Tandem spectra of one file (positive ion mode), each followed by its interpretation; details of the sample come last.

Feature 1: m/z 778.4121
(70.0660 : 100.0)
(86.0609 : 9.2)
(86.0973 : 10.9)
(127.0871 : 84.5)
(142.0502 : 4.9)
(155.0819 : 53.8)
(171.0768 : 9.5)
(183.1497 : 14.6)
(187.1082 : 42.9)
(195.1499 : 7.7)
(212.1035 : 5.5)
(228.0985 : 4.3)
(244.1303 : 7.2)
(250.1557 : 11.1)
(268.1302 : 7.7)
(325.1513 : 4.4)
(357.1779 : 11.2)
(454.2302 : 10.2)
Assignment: Likely formula C35H55N9O11 ([M+H]+, ion C35H56N9O11+). (p = 0.89). Retention 3.7 min.
Chance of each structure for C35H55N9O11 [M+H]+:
- CC(C)CC(NC(=O)C1CCCN1C(=O)CN)C(=O)NCC(=O)N1CCCC1C(=O)N1CC(O)CC1C(=O)NCC(=O)N1CCCC1C(=O)NC(C)C(=O)O (in silico) 0.11
- something else 0.89
Peak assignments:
- 70.0660 = C4H8N+
- 86.0609 = C4H8NO+
- 86.0973 = C5H12N+
- 127.0871 = C6H11N2O+
- 142.0502 = C6H8NO3+
- 155.0819 = C7H11N2O2+
- 171.0768 = C7H11N2O3+
- 183.1497 = C10H19N2O+
- 187.1082 = C8H15N2O3+
- 195.1499 = C11H19N2O+
- 212.1035 = C9H14N3O3+
- 228.0985 = C9H14N3O4+
- 244.1303 = C10H18N3O4+
- 250.1557 = C13H20N3O2+
- 268.1302 = C12H18N3O4+

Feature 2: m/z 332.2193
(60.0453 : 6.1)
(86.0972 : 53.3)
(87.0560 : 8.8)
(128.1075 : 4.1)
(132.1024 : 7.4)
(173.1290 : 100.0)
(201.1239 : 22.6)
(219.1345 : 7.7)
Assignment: [M+H]+ of C15H29N3O5; a weak lead is Ser-Ile-Leu, CCC(C)C(NC(=O)C(N)CO)C(=O)NC(CC(C)C)C(=O)O or something close to it. (p = 0.51). Retention 3.7 min.
Chance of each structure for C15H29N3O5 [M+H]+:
- Ser-Ile-Ile, CCC(C)C(NC(=O)C(NC(=O)C(N)CO)C(C)CC)C(=O)O 0.16
- Ser-Ile-Leu, CCC(C)C(NC(=O)C(N)CO)C(=O)NC(CC(C)C)C(=O)O 0.10
- Ser-Leu-Leu, CC(C)CC(NC(=O)C(CC(C)C)NC(=O)C(N)CO)C(=O)O 0.04
- Ser-Leu-Ile, CCC(C)C(NC(=O)C(CC(C)C)NC(=O)C(N)CO)C(=O)O 0.04
- something else 0.66
Peak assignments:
- 60.0453 = C2H6NO+
- 86.0972 = C5H12N+
- 87.0560 = C3H7N2O+
- 128.1075 = C7H14NO+
- 132.1024 = C6H14NO2+
- 173.1290 = C8H17N2O2+
- 201.1239 = C9H17N2O3+
- 219.1345 = C9H19N2O4+

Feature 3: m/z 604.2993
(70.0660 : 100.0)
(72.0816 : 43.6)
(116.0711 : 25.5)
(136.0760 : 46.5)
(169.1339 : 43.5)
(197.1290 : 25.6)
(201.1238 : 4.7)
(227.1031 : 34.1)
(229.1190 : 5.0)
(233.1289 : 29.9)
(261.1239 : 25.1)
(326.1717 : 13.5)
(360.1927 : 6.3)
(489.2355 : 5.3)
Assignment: Likely beta-casochemotide-1, CC(C)C(NC(=O)C1CCCN1C(=O)C(N)Cc1ccc(O)cc1)C(=O)NC(CCC(=O)O)C(=O)N1CCCC1C(=O)O or a close isomer (C29H41N5O9, [M+H]+). Likely class: Polypeptides. (p = 0.77). Retention 3.7 min.
Chance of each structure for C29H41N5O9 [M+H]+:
- beta-casochemotide-1, CC(C)C(NC(=O)C1CCCN1C(=O)C(N)Cc1ccc(O)cc1)C(=O)NC(CCC(=O)O)C(=O)N1CCCC1C(=O)O 0.77
- something else 0.23
Peak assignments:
- 70.0660 = C4H8N+
- 72.0816 = C4H10N+
- 116.0711 = C5H10NO2+
- 136.0760 = C8H10NO+
- 169.1339 = C9H17N2O+
- 197.1290 = C10H17N2O2+
- 201.1238 = C9H17N2O3+
- 227.1031 = C10H15N2O4+
- 229.1190 = C10H17N2O4+
- 233.1289 = C13H17N2O2+
- 261.1239 = C14H17N2O3+
- 326.1717 = C15H24N3O5+
- 360.1927 = C19H26N3O4+
- 489.2355 = C24H33N4O7+

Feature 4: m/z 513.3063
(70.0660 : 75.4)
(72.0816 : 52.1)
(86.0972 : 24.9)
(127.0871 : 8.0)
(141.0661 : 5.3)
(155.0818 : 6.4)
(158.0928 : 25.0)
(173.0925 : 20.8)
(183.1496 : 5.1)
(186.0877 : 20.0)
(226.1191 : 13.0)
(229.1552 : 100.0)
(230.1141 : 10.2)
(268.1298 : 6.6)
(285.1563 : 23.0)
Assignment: Best ion formula, uncertain: C23H41N6O7+. (p = 0.59). Retention 3.7 min.
Peak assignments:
- 70.0660 = C4H8N+
- 72.0816 = C4H10N+
- 86.0972 = C5H12N+
- 127.0871 = C6H11N2O+
- 141.0661 = C6H9N2O2+
- 155.0818 = C7H11N2O2+
- 158.0928 = C6H12N3O2+
- 173.0925 = C7H13N2O3+
- 183.1496 = C10H19N2O+
- 186.0877 = C7H12N3O3+
- 226.1191 = C10H16N3O3+
- 229.1552 = C11H21N2O3+
- 230.1141 = C9H16N3O4+
- 268.1298 = C12H18N3O4+
- 285.1563 = C12H21N4O4+

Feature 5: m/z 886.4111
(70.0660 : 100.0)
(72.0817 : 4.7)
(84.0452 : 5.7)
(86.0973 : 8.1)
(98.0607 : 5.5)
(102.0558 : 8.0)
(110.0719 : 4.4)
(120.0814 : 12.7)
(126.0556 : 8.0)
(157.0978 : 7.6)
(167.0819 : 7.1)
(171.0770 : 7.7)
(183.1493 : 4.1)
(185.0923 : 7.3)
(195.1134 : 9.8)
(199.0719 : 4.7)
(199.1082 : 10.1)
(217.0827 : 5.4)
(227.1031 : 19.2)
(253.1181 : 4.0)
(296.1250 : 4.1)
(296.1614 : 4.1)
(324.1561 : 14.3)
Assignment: By mass alone: 171.0770 C7H11N2O3+, 167.0819 C8H11N2O2+, 157.0978 C7H13N2O2+, 126.0556 C6H8NO2+, 120.0814 C8H10N+, 102.0558 C4H8NO2+, 98.0607 C5H8NO+, 86.0973 C5H12N+, 84.0452 C4H6NO+. No formula scored well. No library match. Retention 3.7 min.

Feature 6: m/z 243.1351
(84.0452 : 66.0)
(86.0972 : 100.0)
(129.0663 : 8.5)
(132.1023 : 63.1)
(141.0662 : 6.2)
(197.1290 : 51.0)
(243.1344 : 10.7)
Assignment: Likely formula C11H18N2O4 ([M+H]+, ion C11H19N2O4+). (p = 0.83). Retention 3.8 min.
Chance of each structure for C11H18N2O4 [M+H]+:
- 3-(5-butan-2-yl-3,6-dioxopiperazin-2-yl)propanoic acid, CCC(C)C1NC(=O)C(CCC(=O)O)NC1=O 0.07
- PyroglutamylIsoleucine, CCC(C)C(NC(=O)C1CCC(=O)N1)C(=O)O 0.06
- Pyroglutamylleucine, CC(C)CC(NC(=O)C1CCC(=O)N1)C(=O)O 0.05
- something else 0.82
Peak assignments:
- 84.0452 = C4H6NO+
- 86.0972 = C5H12N+
- 129.0663 = C5H9N2O2+
- 132.1023 = C6H14NO2+
- 141.0662 = C6H9N2O2+
- 197.1290 = C10H17N2O2+ loss of CH2O2
- 243.1344 = C11H19N2O4+ (precursor)

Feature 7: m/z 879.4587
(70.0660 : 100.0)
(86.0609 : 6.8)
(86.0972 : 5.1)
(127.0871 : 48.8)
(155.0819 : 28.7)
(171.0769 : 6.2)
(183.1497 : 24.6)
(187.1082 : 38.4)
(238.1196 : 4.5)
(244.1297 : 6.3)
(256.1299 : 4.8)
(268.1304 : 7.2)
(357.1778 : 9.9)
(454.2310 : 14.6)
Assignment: Best ion formula, uncertain: C39H63N10O13+. (p = 0.66). Retention 3.8 min.
Peak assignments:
- 70.0660 = C4H8N+
- 86.0609 = C4H8NO+
- 86.0972 = C5H12N+
- 127.0871 = C6H11N2O+
- 155.0819 = C7H11N2O2+
- 171.0769 = C7H11N2O3+
- 183.1497 = C10H19N2O+
- 187.1082 = C8H15N2O3+
- 238.1196 = C11H16N3O3+
- 244.1297 = C10H18N3O4+
- 256.1299 = C11H18N3O4+
- 268.1304 = C12H18N3O4+

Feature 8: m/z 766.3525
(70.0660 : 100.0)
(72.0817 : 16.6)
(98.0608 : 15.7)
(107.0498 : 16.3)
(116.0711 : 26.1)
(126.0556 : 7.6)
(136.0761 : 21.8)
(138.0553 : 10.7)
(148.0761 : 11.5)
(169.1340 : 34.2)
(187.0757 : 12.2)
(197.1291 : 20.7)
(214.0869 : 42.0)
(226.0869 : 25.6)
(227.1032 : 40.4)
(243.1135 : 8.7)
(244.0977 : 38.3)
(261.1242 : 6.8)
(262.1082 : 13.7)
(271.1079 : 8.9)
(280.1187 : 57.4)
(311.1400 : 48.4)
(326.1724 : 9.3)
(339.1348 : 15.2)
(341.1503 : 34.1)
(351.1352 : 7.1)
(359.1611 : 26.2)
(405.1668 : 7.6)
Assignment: Best ion formula, uncertain: C35H52N5O14+. (p = 0.81). Retention 3.8 min.
Peak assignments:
- 70.0660 = C4H8N+
- 72.0817 = C4H10N+
- 98.0608 = C5H8NO+
- 107.0498 = C7H7O+
- 116.0711 = C5H10NO2+
- 126.0556 = C6H8NO2+
- 136.0761 = C8H10NO+
- 138.0553 = C7H8NO2+
- 148.0761 = C9H10NO+
- 169.1340 = C9H17N2O+
- 187.0757 = C12H11O2+
- 197.1291 = C10H17N2O2+
- 214.0869 = C13H12NO2+
- 226.0869 = C14H12NO2+
- 227.1032 = C10H15N2O4+
- 243.1135 = C14H15N2O2+
- 244.0977 = C14H14NO3+
- 261.1242 = C14H17N2O3+
- 262.1082 = C14H16NO4+
- 271.1079 = C15H15N2O3+
- 280.1187 = C14H18NO5+
- 311.1400 = C18H19N2O3+
- 326.1724 = C15H24N3O5+
- 339.1348 = C19H19N2O4+
- 341.1503 = C19H21N2O4+
- 351.1352 = C20H19N2O4+
- 359.1611 = C19H23N2O5+
- 405.1668 = C20H25N2O7+

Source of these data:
MS platform: Q Exactive
This injection: treatment: chemical mixture added; method: C18 reverse phase, positive ESI, Q Exactive; time: 18 h; extract: methanol-water 1:1; run type: medium control
Dataset: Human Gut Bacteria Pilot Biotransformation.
